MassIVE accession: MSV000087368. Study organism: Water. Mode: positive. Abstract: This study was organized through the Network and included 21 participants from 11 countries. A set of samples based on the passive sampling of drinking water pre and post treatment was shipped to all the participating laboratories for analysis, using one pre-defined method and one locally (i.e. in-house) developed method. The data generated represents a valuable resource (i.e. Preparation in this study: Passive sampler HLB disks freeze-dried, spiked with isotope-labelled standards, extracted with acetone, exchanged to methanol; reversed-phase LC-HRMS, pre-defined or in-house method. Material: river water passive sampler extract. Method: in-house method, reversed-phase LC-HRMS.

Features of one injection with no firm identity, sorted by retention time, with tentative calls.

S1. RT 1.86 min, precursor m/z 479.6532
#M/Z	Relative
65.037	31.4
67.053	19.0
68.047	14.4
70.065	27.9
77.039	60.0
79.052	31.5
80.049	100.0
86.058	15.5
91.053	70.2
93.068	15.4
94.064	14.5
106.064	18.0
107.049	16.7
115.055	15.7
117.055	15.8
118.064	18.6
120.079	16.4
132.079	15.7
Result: Fragments with one fitting formula: 115.055 C9H7+, 107.049 C7H7O+, 77.039 C6H5+, 70.065 C4H8N+. Possible markers: 70.065 (proline immonium).

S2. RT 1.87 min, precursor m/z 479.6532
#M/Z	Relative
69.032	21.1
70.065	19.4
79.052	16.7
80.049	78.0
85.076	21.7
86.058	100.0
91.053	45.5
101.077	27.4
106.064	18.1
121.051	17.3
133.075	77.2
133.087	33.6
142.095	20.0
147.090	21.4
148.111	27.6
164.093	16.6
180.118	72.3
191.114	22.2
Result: Fragments with one fitting formula: 164.093 C7H10N5+, 121.051 C5H5N4+, 85.076 C4H9N2+, 70.065 C4H8N+. Possible markers: 70.065 (proline immonium).

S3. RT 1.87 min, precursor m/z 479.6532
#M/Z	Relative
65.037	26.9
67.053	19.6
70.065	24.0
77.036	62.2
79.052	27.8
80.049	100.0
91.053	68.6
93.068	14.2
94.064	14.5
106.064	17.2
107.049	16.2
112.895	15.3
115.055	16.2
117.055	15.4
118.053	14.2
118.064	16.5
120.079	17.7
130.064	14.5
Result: Fragments with one fitting formula: 115.055 C9H7+, 107.049 C7H7O+, 70.065 C4H8N+. Possible markers: 70.065 (proline immonium).

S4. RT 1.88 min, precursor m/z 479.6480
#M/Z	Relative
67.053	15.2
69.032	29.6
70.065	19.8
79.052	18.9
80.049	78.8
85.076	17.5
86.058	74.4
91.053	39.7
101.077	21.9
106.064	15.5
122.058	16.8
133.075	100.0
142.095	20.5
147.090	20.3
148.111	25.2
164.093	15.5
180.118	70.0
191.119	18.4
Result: Fragments with one fitting formula: 164.093 C7H10N5+, 85.076 C4H9N2+, 70.065 C4H8N+. Possible markers: 70.065 (proline immonium).

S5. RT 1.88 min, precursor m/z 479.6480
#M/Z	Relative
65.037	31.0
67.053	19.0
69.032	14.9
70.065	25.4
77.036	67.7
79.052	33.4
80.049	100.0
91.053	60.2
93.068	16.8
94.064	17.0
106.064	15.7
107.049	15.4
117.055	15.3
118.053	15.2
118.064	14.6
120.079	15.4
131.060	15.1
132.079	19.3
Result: Fragments with one fitting formula: 107.049 C7H7O+, 70.065 C4H8N+. Possible markers: 70.065 (proline immonium).

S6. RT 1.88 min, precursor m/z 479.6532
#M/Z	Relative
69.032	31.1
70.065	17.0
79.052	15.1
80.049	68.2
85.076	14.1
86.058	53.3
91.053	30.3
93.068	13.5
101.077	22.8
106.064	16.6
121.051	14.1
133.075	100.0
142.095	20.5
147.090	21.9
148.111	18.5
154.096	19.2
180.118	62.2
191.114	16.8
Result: Fragments with one fitting formula: 121.051 C5H5N4+, 85.076 C4H9N2+, 70.065 C4H8N+. Possible markers: 70.065 (proline immonium).

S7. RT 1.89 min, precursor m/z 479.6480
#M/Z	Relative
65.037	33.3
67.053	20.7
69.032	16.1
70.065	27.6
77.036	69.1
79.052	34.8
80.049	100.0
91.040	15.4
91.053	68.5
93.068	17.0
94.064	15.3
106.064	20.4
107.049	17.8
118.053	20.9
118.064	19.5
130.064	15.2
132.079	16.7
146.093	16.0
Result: Fragments with one fitting formula: 146.093 C5H12N3O2+, 107.049 C7H7O+, 70.065 C4H8N+. Possible markers: 70.065 (proline immonium).

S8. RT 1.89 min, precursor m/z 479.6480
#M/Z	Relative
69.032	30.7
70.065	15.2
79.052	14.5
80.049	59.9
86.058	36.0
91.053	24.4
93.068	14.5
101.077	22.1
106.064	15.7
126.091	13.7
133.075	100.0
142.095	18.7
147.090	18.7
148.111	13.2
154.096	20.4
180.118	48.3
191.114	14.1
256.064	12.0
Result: Fragments with one fitting formula: 126.091 C7H12NO+, 70.065 C4H8N+. Possible markers: 70.065 (proline immonium).
